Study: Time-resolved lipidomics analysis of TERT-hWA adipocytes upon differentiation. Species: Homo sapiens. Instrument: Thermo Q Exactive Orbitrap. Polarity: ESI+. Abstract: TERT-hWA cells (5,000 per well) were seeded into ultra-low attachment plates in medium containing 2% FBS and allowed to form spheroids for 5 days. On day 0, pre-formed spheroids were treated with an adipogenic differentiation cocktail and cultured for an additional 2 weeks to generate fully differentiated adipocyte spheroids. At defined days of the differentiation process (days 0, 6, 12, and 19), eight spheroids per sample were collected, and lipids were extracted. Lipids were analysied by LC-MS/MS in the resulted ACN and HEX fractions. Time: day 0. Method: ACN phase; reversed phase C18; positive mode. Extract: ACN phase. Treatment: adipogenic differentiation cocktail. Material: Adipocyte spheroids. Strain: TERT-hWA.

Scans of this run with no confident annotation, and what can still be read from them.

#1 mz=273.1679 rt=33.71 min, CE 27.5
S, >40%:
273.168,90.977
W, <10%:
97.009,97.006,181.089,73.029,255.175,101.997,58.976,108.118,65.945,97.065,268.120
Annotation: Ion formula C12H26NaO5+; adduct and structure open. Another ion of the same compound would help confirm this. The spectrum may be mixed.

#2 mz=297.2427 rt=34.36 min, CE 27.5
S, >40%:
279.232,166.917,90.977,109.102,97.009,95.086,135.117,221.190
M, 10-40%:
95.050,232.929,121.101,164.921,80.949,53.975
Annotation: Ion formula C18H33O3+; adduct and structure open. The spectrum may be mixed.

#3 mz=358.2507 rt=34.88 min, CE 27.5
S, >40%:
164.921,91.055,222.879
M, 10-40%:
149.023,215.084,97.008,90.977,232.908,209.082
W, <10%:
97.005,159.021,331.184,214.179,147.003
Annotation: Small ions: 91.055 C7H7+. The spectrum may be mixed.
